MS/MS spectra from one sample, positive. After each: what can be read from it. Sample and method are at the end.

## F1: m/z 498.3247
- large (> 40 %): 108.0478 [C3H10NOS+] 126.0220 [C2H8NO3S+] 319.2418 [C24H31+] 337.2524 [C24H33O+] 380.2950 [C26H38NO+] 444.2932 [C27H42NO2S+ loss of 3 H2O] 462.2613
- medium (10–40 %): 84.0809 [C5H10N+] 98.0600 [C5H8NO+] 107.0855 [C8H11+] 145.1013 [C11H13+] 159.1168 [C12H15+] 199.1481 [C15H19+] 208.0638 [C7H14NO4S+] 209.1326 [C16H17+] 211.1481 [C16H19+] 213.1638 [C16H21+] 227.1434 [C16H19O+] 227.1787 [C17H23+] 338.2558 398.3056 [C26H40NO2+]
- small (≤ 10 %): 81.0700 [C6H9+] 95.0855 [C7H11+] 119.0856 [C9H11+] 131.0856 [C10H11+] 133.1012 [C10H13+] 147.1168 [C11H15+] 157.1013 [C12H13+] 161.1326 [C12H17+] 171.1167 [C13H15+] 185.1325 [C14H17+] 225.1639 [C17H21+] 295.2050 295.2414 381.2982 445.2967
Result: Tentative composition C27H48NO5S+. Likely class: Steroids and steroid derivatives. RT 261 s.

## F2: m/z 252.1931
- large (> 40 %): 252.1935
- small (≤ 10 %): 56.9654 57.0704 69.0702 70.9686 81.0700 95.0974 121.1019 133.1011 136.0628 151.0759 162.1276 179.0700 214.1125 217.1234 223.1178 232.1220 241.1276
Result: Composition C13H27NNaO2+; not identified further. Another ion of the same compound would help confirm this. RT 263 s.

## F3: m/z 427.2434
- large (> 40 %): 427.2473 [precursor]
- medium (10–40 %): 165.0914 [C10H13O2+] 355.2617
- small (≤ 10 %): 57.0341 [C3H5O+] 81.0699 [C6H9+] 85.0284 [C4H5O2+] 95.0856 [C7H11+] 105.0701 [C8H9+] 107.0845 114.0666 119.0855 [C9H11+] 121.1012 [C9H13+] 133.1011 [C10H13+] 134.0963 137.0597 [C8H9O2+] 144.0177 [C7H5NaO2+•] 145.1007 [C11H13+] 159.1169 [C12H15+] 199.1476 [C15H19+] 257.1644 356.2651 418.6996
Result: Tentative composition C24H36NaO5+. This scan alone may not settle the call. RT 267 s.

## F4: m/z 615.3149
- large (> 40 %): 177.0546 [C10H9O3+] 180.1020 [C10H14NO2+]
- medium (10–40 %): 145.0287 [C9H5O2+] 181.1057 202.0837 [C10H13NNaO2+] 463.2737
- small (≤ 10 %): 70.0658 [C4H8N+] 72.0812 [C4H10N+] 85.0290 [C4H5O2+] 86.0966 [C5H12N+] 93.8956 146.0581 [C7H9NNaO+] 190.0840 [C9H13NNaO2+] 360.1258 365.1484 366.1536 439.1836 [C22H28N2NaO6+] 464.2657 [C29H35N3NaO+] 544.3978 578.7672 615.3201 [precursor]
Result: Ion C33H44N4NaO6+, likely [M+Na]+ of C33H44N4O6; structure open. Likely class: Tetrapyrroles and derivatives. Another ion of the same compound would help confirm this. RT 263 s.

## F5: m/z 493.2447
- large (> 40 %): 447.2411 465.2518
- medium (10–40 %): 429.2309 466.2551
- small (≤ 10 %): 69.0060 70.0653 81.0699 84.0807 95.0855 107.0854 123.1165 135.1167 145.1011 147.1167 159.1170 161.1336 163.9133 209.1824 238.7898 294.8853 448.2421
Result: Losses from the precursor: CO to 465.2518, CH2O2 to 447.2411, CH2O2 + H2O to 429.2309. Tentative formulas, best first: C27H33N4O5+ (74% of fragment height). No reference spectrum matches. RT 272 s.

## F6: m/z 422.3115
- large (> 40 %): 126.0220 277.2152 [C18H29O2+]
- medium (10–40 %): 67.0546 [C5H7+] 71.0858 [C5H11+] 74.0716 81.0701 [C6H9+] 83.0858 [C6H11+] 93.0700 [C7H9+] 95.0856 [C7H11+] 97.1012 [C7H13+] 99.0806 [C6H11O+] 107.0856 [C8H11+] 109.1013 [C8H13+] 121.1013 [C9H13+] 123.1170 [C9H15+] 125.0959 [C8H13O+] 133.1011 [C10H13+] 135.1167 [C10H15+] 149.1328 [C11H17+] 151.1117 [C10H15O+] 159.1171 [C12H15+] 161.1326 [C12H17+] 173.1176 [C9H17O3+] 177.1278 [C12H17O+] 179.1433 [C12H19O+] 189.1120 [C9H17O4+] 195.1379 [C12H19O2+] 351.2335 369.2427 387.2535
- small (≤ 10 %): 69.0703 [C5H9+] 91.0542 [C7H7+] 119.0857 [C9H11+] 173.1315 215.1636 [C12H23O3+] 269.1754
Result: Composition C21H44NO7+; not identified further. Likely class: Fatty Acyls. This scan alone may not settle the call. RT 259 s.

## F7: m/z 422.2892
- large (> 40 %): 351.2323 [C24H31O2+ loss of H9NO3] 369.2420 [C24H33O3+ loss of 2 H2O + NH3] 387.2532 [C24H35O4+ loss of H2O + NH3]
- medium (10–40 %): 126.0220 333.2208 [C24H29O+ loss of H11NO4] 388.2568 405.2642 [C24H37O5+ loss of NH3]
- small (≤ 10 %): 67.0546 81.0701 [C6H9+] 84.0810 93.0697 [C7H9+] 95.0858 107.0851 109.1012 [C8H13+] 119.0856 121.1011 [C9H13+] 123.0804 135.1165 [C10H15+] 145.1007 147.1173 149.1326 157.1014 [C12H13+] 159.1170 181.1228 185.1320 187.1117 223.1484 229.1604 309.1827 309.2171 323.2364 [C23H31O+ loss of CH9NO4] 341.2487 343.2243 368.0102 370.2449 422.2905 [precursor]
Result: Tentatively 3a-7,12-diketo-cholanic-acid, CC(CCC(=O)O)C1CCC2C3C(=O)CC4CC(O)CCC4(C)C3CC(=O)C12C or a related isomer (C24H36O5, [M+NH4]+). Likely class: Steroids and steroid derivatives. RT 267 s.
Possible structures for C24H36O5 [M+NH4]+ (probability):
3a-7,12-diketo-cholanic-acid, CC(CCC(=O)O)C1CCC2C3C(=O)CC4CC(O)CCC4(C)C3CC(=O)C12C: 33%
3alpha-Hydroxy-1,7-dioxo-5beta-cholan-24-oic Acid, CC(CCC(=O)O)C1CCC2C3C(=O)CC4CC(O)CC(=O)C4(C)C3CCC12C: 5%
CC(CCC(=O)O)C1CCC2C3CC(=O)C4CC(=O)CCC4(C)C3CC(O)C12C: 3%
other: 59%

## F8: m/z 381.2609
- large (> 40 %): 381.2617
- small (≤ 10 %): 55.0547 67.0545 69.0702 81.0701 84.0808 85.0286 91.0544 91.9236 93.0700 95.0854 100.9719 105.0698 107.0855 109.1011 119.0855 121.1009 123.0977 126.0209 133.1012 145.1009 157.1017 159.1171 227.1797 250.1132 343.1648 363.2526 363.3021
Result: Low-mass fragments fit 159.1171 C12H15+, 157.1017 C12H13+, 145.1009 C11H13+, 133.1012 C10H13+, 121.1009 C9H13+, 119.0855 C9H11+, 109.1011 C8H13+, 107.0855 C8H11+, 105.0698 C8H9+, 95.0854 C7H11+, 93.0700 C7H9+, 91.0544 C7H7+, 85.0286 C4H5O2+, 84.0808 C5H10N+, 81.0701 C6H9+, 69.0702 C5H9+, 67.0545 C5H7+, 55.0547 C4H7+. Commonly read as 91.0544 (benzyl or tropylium), 84.0808 (lysine or pipecolate immonium), though other structures fit. No formula scored well. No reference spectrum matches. RT 266 s.

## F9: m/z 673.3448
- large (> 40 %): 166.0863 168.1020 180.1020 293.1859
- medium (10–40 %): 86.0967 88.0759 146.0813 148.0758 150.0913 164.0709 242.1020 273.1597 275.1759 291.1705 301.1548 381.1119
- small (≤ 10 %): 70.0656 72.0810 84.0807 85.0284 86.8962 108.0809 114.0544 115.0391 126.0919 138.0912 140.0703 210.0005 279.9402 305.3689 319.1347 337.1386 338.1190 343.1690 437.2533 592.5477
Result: Low-mass fragments fit 146.0813 C6H12NO3+, 126.0919 C7H12NO+, 115.0391 C5H7O3+, 114.0544 C5H8NO2+, 108.0809 C7H10N+, 88.0759 C4H10NO+, 86.0967 C5H12N+, 84.0807 C5H10N+, 72.0810 C4H10N+, 70.0656 C4H8N+. Commonly read as 86.0967 (leucine or isoleucine immonium), though other structures fit. No formula scored well. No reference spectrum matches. RT 260 s.

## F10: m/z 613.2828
- large (> 40 %): 180.1020 [C10H14NO2+]
- medium (10–40 %): 126.0220 [C2H8NO3S+] 181.1057 462.2677 [C22H40NO9+]
- small (≤ 10 %): 70.0655 86.0966 120.8409 126.0912 182.1076 199.1484 202.0842 208.0648 209.1311 213.1642 216.1031 217.8799 227.1434 240.9546 305.1872 313.1520 319.2418 321.1821 325.1512 337.2520 365.1466 [C16H29O5S2+] 463.2701 480.2751 516.2991 543.0151
Result: Tentatively 3-Sulfocholyltaurine, CC(CCC(=O)NCCS(=O)(=O)O)C1CCC2C3C(O)CC4CC(OS(=O)(=O)O)CCC4(C)C3CC(O)C12C or a related isomer (C26H45NO10S2, [M+NH4]+). Likely class: Steroids and steroid derivatives. RT 264 s.
Possible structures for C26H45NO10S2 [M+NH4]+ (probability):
3-Sulfocholyltaurine, CC(CCC(=O)NCCS(=O)(=O)O)C1CCC2C3C(O)CC4CC(OS(=O)(=O)O)CCC4(C)C3CC(O)C12C: 12%
CC(CCC(=O)NCCS(=O)(=O)O)C1CCC2C3C(OS(=O)(=O)O)CC4CC(O)CCC4(C)C3CC(O)C12C: 6%
CC(CCC(=O)NCCS(=O)(=O)O)C1CCC2C3C(OS(=O)(=O)O)C(O)C4CC(O)CCC4(C)C3CCC12C: 4%
other: 78%

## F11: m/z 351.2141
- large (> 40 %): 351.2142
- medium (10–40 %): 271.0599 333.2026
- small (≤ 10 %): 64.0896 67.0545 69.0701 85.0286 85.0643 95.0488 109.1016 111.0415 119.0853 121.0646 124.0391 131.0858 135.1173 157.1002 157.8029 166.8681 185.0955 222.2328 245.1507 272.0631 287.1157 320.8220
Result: Composition C18H32NaO5+; not identified further. This scan alone may not settle the call. RT 268 s.

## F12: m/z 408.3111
- large (> 40 %): 355.2635 [C24H35O2+ loss of 2 H2O + NH3]
- medium (10–40 %): 81.0700 [C6H9+] 95.0855 [C7H11+] 145.1016 [C11H13+] 157.1017 [C12H13+] 159.1167 [C12H15+] 213.1640 [C16H21+] 335.2361 353.2471 354.2512 371.2581 372.2620 373.2741 [C24H37O3+ loss of H2O + NH3]
- small (≤ 10 %): 67.0545 [C5H7+] 93.0700 [C7H9+] 105.0700 [C8H9+] 107.0856 [C8H11+] 109.1013 119.0857 [C9H11+] 121.1012 [C9H13+] 131.0857 [C10H11+] 133.1012 [C10H13+] 135.1170 [C10H15+] 147.1171 [C11H15+] 161.1331 163.1120 [C11H15O+] 171.1171 173.1330 [C13H17+] 175.1121 [C12H15O+] 199.1484 [C15H19+] 211.1490 [C16H19+] 336.2399 337.2517 356.2668 389.2621 390.2692
Result: Composition C24H42NO4+; not identified further. Likely class: Steroids and steroid derivatives. This scan alone may not settle the call. RT 262 s.
Possible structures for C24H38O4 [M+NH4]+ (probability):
Apocholic acid, CC(CCC(=O)O)C1CCC2=C3CCC4CC(O)CCC4(C)C3CC(O)C21C: 30%
7alpha,12alpha-Dihydroxy-5beta-chol-2-en-24-oic Acid, CC(CCC(=O)O)C1CCC2C3C(O)CC4CC=CCC4(C)C3CC(O)C12C: 3%
other: 67%

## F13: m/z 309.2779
- large (> 40 %): 55.0547 [C4H7+] 69.0703 [C5H9+] 81.0701 [C6H9+] 83.0494 [C5H7O+] 83.0857 [C6H11+] 95.0856 [C7H11+] 109.1013 [C8H13+] 123.1169 [C9H15+] 269.1056 287.1160 291.2676 [C20H35O+ loss of H2O] 305.1265
- medium (10–40 %): 57.0705 [C4H9+] 93.0701 [C7H9+] 97.1013 [C7H13+] 107.0853 [C8H11+] 111.0805 [C7H11O+] 111.1171 [C8H15+] 121.1009 [C9H13+] 135.1173 [C10H15+] 137.1325 [C10H17+] 147.1169 [C11H15+] 161.1328 [C12H17+] 193.1949 [C14H25+]
- small (≤ 10 %): 105.0701 [C8H9+] 119.0854 [C9H11+] 125.0968 [C8H13O+] 133.1008 [C10H13+] 148.0473 149.1326 [C11H17+] 153.1275 [C10H17O+] 159.1169 [C12H15+] 163.1483 [C12H19+] 217.1948 251.0964 273.1848
Result: Composition C20H37O2+; not identified further. RT 263 s.

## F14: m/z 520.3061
- large (> 40 %): 520.3070 [precursor]
- medium (10–40 %): 456.3083 [C26H43NNaO4+ loss of CH4OS]
- small (≤ 10 %): 70.0655 81.0699 [C6H9+] 93.0314 93.0699 95.0854 [C7H11+] 97.1012 105.0698 107.0854 109.1009 119.0854 [C9H11+] 121.1012 122.0577 [C5H9NNaO+] 126.0221 [C2H8NO3S+] 128.0182 135.1172 148.0039 159.1167 [C12H15+] 161.1326 173.1329 185.1327 199.1477 209.1327 213.1636 253.1959 269.1898 289.1780 [C16H26NaO3+] 321.2528 338.2583 357.2402 [C21H34NaO3+] 377.2864 395.2959 457.3129 465.2740 466.2844
Result: Tentative composition C27H47NNaO5S+. This scan alone may not settle the call. RT 261 s.

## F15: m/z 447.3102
- large (> 40 %): 209.1326 [C16H17+] 319.2401 337.2523 [C24H33O+] 412.2848
- medium (10–40 %): 76.0394 81.0699 [C6H9+] 93.0700 [C7H9+] 95.0853 [C7H11+] 105.0698 [C8H9+] 107.0853 [C8H11+] 109.1010 [C8H13+] 121.1012 [C9H13+] 133.1011 [C10H13+] 145.1011 [C11H13+] 147.1168 [C11H15+] 158.0812 159.1170 [C12H15+] 161.1324 [C12H17+] 171.1171 [C13H15+] 173.1329 [C13H17+] 183.1165 [C14H15+] 199.1482 [C15H19+] 201.1636 [C15H21+] 213.1635 [C16H21+] 223.1477 [C17H19+] 225.1647 [C17H21+] 227.1432 [C16H19O+] 227.1798 [C17H23+] 241.1952 [C18H25+] 430.2953
- small (≤ 10 %): 85.0649 [C5H9O+] 119.0857 [C9H11+] 135.1166 [C10H15+] 157.1012 [C12H13+] 185.1318 [C14H17+] 211.1477 [C16H19+]
Result: Ion C27H43O5+, likely [M+H-2H2O]+ of C27H46O7; structure open. Likely class: Steroids and steroid derivatives. RT 268 s.
Possible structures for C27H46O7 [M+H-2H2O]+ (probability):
CC(CCC(=O)OCC(O)CO)C1CCC2C3C(O)CC4CC(O)CCC4(C)C3CC(O)C12C (in silico): 11%
CC(CCC(=O)OC(CO)CO)C1CCC2C3C(O)CC4CC(O)CCC4(C)C3CC(O)C12C (in silico): 3%
other: 86%

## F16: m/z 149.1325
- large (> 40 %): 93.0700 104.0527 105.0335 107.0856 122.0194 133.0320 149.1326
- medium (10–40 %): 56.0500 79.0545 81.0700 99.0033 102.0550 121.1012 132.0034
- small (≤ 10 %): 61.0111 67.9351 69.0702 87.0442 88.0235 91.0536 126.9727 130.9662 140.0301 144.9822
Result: Composition C11H17+; not identified further. RT 264 s.
